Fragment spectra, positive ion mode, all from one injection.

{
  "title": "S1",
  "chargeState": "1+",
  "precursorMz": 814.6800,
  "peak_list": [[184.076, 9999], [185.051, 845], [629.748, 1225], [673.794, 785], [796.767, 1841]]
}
Probably SM 41:3;O2, C46H89N2O6P, as [M+NH4]+. Confidence 0.82. RT 65.3 min.
Peaks: 184.076 = C12H10NO+

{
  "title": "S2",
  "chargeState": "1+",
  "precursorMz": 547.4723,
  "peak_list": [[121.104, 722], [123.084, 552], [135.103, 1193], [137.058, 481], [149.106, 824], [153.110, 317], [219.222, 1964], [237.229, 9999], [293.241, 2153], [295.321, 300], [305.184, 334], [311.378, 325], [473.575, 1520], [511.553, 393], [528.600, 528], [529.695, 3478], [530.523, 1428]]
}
Ion formula C35H63O4+; adduct and structure open. A better scan would help confirm this. RT 65.2 min.

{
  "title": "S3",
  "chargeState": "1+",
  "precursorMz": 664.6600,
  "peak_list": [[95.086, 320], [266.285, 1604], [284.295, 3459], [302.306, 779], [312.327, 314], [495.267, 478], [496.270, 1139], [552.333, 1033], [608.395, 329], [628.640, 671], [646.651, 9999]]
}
A weak lead: Cer 43:1;O2, C43H85NO3, [M+H]+. Confidence 0.60. RT 65.6 min.
Peaks: 646.651 = C43H84NO2+ | 628.640 = C43H82NO+ | 302.306 = C18H40NO2+ | 284.295 = C18H38NO+ | 266.285 = C18H36N+

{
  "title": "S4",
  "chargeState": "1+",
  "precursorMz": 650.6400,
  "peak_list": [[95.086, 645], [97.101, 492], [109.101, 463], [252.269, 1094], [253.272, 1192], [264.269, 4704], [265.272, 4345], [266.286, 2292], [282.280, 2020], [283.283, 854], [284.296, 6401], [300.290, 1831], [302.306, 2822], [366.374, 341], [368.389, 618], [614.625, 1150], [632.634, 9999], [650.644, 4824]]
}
A weak lead: Cer 42:1;O2, C42H83NO3, [M+H]+. Confidence 0.53. RT 65.3 min.
Peaks: 650.644 = C42H84NO3+ (precursor) | 632.634 = C42H82NO2+ | 614.625 = C42H80NO+ | 368.389 = C24H50NO+ | 302.306 = C18H40NO2+ | 300.290 = C18H38NO2+ | 284.296 = C18H38NO+ | 282.280 = C18H36NO+ | 266.286 = C18H36N+ | 264.269 = C18H34N+ | 252.269 = C17H34N+ | 109.101 = C8H13+ | 97.101 = C7H13+ | 95.086 = C7H11+

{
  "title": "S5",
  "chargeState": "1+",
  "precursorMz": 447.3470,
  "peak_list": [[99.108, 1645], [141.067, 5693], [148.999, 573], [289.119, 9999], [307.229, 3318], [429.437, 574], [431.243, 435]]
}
Best ion formula, uncertain: C28H47O4+. Much of the strong signal is not assigned to this ion. RT 65.2 min.

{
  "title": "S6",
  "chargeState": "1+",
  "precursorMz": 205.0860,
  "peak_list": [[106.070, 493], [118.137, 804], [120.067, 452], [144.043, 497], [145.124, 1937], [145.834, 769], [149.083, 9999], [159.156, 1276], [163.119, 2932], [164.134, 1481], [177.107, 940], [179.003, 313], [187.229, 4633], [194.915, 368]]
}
Best ion formula, uncertain: C12H13O3+. A better scan would help confirm this. Much of the strong signal is not assigned to this ion. RT 65.2 min.

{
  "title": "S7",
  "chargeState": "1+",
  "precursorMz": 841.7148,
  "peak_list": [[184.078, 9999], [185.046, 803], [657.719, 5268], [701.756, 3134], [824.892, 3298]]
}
Best ion formula, uncertain: C49H98N2O6P+. Much of the strong signal is not assigned to this ion. RT 65.7 min.

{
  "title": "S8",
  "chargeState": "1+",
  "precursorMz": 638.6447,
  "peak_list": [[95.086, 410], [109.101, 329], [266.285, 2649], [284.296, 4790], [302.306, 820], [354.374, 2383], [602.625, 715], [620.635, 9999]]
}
Probably Cer 41:0;O2, C41H83NO3, as [M+H]+. Confidence 0.82. RT 65.7 min.
Peaks: 620.635 = C41H82NO2+ | 602.625 = C41H80NO+ | 354.374 = C23H48NO+ | 302.306 = C18H40NO2+ | 284.296 = C18H38NO+ | 266.285 = C18H36N+ | 95.086 = C7H11+

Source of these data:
Sample origin: Homo sapiens
Instrument: LTQ Orbitrap Velos
Treatment: mock infection
Method: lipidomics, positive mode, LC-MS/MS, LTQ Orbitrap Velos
Extract: MPLEx chloroform/methanol, lipid phase
Time: 0 h
Material: primary human airway epithelial cells
Data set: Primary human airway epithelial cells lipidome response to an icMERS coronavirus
